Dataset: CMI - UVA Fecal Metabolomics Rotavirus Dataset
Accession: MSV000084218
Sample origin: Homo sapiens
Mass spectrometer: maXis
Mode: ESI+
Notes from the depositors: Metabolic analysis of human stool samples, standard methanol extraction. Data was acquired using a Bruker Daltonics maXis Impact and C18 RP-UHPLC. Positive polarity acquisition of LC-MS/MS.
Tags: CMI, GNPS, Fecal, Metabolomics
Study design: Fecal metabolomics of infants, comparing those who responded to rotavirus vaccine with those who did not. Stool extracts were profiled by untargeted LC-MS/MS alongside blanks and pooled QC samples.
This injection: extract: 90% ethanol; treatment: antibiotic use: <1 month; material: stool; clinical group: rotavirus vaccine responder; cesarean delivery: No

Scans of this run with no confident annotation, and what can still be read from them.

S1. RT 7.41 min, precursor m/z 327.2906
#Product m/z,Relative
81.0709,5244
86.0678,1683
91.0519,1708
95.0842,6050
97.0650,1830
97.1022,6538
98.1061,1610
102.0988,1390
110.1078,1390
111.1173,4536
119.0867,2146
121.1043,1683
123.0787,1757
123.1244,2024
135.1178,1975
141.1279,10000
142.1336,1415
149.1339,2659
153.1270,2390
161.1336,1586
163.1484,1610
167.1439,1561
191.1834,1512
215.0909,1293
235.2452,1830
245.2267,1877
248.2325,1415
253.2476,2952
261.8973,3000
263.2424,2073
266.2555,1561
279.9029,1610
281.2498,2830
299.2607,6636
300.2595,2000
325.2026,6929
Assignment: Composition C20H39O3+; not identified further.

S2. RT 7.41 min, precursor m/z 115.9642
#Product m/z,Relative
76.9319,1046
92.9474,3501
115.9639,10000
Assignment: Reads as inorganic or metal-containing ion. A better scan would help confirm this.

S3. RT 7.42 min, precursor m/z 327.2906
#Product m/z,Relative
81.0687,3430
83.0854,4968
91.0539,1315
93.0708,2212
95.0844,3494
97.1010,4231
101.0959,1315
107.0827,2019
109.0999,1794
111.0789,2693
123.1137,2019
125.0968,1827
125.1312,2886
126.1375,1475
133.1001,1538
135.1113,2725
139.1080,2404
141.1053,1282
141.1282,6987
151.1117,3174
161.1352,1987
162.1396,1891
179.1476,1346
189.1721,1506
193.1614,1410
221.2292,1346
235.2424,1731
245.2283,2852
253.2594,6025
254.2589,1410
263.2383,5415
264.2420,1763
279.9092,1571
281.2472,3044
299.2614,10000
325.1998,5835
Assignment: Best ion formula, uncertain: C20H39O3+.

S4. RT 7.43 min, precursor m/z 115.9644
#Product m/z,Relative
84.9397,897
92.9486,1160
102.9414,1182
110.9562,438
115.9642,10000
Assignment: Reads as inorganic or metal-containing ion. A better scan would help confirm this.

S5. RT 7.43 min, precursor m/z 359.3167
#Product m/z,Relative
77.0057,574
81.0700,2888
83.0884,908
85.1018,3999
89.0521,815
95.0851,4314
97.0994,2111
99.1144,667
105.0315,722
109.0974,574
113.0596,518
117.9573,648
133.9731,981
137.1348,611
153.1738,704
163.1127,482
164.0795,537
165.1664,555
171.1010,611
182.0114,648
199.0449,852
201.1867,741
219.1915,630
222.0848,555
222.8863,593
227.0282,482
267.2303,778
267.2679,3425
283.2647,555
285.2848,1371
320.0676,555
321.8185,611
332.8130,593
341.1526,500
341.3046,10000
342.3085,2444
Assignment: Composition C21H43O4+; not identified further. A better scan would help confirm this.
Peak assignments: m/z 341.3046 C21H41O3+ (loss of H2O); m/z 267.2679 C18H35O+ (loss of C3H8O3); m/z 171.1010 C9H15O3+; m/z 163.1127 C11H15O+; m/z 113.0596 C6H9O2+; m/z 95.0851 C7H11+; m/z 85.1018 C6H13+; m/z 81.0700 C6H9+

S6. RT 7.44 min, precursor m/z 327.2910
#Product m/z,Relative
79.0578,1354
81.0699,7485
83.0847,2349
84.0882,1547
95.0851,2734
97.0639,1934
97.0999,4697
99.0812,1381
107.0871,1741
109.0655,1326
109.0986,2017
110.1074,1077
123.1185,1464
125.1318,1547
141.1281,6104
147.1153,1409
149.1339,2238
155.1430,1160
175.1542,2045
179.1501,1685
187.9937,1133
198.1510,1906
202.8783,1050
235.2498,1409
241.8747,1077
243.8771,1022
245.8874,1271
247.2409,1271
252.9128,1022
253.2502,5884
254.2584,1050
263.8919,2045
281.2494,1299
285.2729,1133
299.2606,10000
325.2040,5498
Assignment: Best ion formula, uncertain: C20H39O3+.

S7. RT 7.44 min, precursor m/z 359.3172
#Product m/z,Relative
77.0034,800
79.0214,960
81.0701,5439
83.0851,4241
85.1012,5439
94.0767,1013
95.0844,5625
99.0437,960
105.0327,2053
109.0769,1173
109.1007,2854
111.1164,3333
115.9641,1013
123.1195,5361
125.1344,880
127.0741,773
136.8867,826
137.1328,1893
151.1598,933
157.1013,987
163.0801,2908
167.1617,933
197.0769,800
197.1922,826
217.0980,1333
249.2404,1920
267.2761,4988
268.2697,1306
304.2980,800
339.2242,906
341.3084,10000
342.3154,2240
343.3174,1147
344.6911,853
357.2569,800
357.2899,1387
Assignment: Composition C21H43O4+; not identified further.

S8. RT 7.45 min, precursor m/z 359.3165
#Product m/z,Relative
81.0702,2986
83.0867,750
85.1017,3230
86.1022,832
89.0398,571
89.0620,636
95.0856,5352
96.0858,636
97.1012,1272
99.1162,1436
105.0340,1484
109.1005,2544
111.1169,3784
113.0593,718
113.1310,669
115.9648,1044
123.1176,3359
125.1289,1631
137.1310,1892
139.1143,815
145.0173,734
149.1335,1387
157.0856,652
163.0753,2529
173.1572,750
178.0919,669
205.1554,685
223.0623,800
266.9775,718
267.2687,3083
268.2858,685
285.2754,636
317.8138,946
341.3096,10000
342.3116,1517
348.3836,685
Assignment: Composition C21H43O4+; not identified further.
Peak assignments: m/z 267.2687 C18H35O+ (loss of C3H8O3); m/z 157.0856 C8H13O3+; m/z 149.1335 C11H17+; m/z 123.1176 C9H15+; m/z 113.0593 C6H9O2+; m/z 111.1169 C8H15+; m/z 109.1005 C8H13+; m/z 99.1162 C7H15+; m/z 97.1012 C7H13+; m/z 95.0856 C7H11+; m/z 85.1017 C6H13+; m/z 81.0702 C6H9+

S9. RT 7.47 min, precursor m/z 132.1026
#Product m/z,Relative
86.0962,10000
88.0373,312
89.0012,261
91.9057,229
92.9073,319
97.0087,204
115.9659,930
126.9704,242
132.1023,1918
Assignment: Ion C6H14NO2+, likely [M+H]+ of C6H13NO2; structure open. Class: Carboxylic acids and derivatives. A better scan would help confirm this.
Ranked candidates for C6H13NO2 [M+H]+: Leucine, CC(C)CC(N)C(=O)O (47%); Isoleucine, CCC(C)C(N)C(=O)O (6%); other (47%)
Peak assignments: m/z 132.1023 C6H14NO2+ precursor; m/z 86.0962 C5H12N+ (loss of CH2O2)

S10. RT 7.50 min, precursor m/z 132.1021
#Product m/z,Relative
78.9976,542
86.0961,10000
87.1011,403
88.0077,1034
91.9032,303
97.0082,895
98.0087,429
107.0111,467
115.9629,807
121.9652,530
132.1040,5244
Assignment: Candidate ion formulas, none certain: C6H14NO2+ (score 0.40, explains 32%). Mass differences fit CH2O2 to 86.0961. Low-mass fragments fit 86.0961 C5H12N+. Possible markers: 86.0961 (leucine or isoleucine immonium).

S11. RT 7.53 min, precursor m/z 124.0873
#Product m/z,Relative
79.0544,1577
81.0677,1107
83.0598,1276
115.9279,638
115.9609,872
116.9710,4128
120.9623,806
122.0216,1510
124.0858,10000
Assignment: Composition C6H10N3+; not identified further. A better scan would help confirm this.

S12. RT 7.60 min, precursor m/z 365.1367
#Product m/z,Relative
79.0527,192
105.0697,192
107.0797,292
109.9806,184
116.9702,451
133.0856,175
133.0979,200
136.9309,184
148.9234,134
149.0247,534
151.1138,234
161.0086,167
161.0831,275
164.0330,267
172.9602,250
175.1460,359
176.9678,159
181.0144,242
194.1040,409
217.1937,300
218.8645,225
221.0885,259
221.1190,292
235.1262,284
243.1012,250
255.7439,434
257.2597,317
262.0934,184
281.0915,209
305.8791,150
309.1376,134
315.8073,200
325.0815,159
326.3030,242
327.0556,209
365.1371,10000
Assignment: Best ion formula, uncertain: C20H22NaO5+. A better scan would help confirm this.

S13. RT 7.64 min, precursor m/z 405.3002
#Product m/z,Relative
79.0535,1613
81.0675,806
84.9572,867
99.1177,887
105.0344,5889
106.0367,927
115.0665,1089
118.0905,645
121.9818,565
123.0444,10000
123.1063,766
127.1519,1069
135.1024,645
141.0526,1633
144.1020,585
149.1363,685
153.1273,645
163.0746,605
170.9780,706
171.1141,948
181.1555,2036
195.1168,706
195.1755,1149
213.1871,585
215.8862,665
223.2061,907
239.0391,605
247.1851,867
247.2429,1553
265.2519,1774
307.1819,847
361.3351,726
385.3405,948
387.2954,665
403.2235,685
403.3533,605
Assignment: Ion C25H41O4+, likely [M+H]+ of C25H40O4; structure open.
Peak assignments: m/z 265.2519 C18H33O+; m/z 247.2429 C18H31+; m/z 223.2061 C15H27O+; m/z 195.1168 C15H15+; m/z 163.0746 C10H11O2+; m/z 153.1273 C10H17O+; m/z 135.1024 C6H15O3+; m/z 123.0444 C7H7O2+; m/z 105.0344 C7H5O+; m/z 99.1177 C7H15+; m/z 79.0535 C6H7+

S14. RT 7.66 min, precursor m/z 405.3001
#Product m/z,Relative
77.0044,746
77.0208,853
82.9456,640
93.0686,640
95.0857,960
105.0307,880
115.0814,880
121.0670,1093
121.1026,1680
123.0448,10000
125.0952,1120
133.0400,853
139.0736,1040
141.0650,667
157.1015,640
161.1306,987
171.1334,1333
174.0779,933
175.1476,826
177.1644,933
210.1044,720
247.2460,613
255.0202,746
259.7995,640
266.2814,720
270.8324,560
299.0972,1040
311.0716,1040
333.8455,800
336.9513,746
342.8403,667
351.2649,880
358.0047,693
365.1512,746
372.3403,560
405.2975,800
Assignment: Best ion formula, uncertain: C25H41O4+.
Peak assignments: m/z 405.2975 C25H41O4+ precursor; m/z 177.1644 C13H21+; m/z 175.1476 C13H19+; m/z 157.1015 C12H13+; m/z 123.0448 C7H7O2+; m/z 95.0857 C7H11+

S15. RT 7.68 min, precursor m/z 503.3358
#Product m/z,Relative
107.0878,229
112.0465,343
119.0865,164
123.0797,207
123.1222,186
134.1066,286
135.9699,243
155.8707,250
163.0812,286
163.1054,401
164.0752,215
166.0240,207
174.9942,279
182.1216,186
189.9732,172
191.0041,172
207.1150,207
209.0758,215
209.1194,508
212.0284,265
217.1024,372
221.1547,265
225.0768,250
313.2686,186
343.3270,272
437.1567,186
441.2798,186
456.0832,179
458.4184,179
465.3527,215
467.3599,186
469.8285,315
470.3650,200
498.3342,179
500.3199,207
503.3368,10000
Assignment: Best ion formula, uncertain: C28H48NaO6+.

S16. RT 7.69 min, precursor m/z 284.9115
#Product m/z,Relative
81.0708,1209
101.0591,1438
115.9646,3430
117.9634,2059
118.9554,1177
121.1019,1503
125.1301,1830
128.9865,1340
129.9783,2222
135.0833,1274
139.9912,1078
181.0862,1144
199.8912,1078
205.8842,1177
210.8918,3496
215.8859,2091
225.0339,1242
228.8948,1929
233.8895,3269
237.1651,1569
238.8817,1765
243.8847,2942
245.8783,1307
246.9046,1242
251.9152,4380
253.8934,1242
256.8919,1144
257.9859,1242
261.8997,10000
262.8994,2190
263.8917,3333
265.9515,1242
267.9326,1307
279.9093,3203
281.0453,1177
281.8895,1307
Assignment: Reads as inorganic or metal-containing ion.
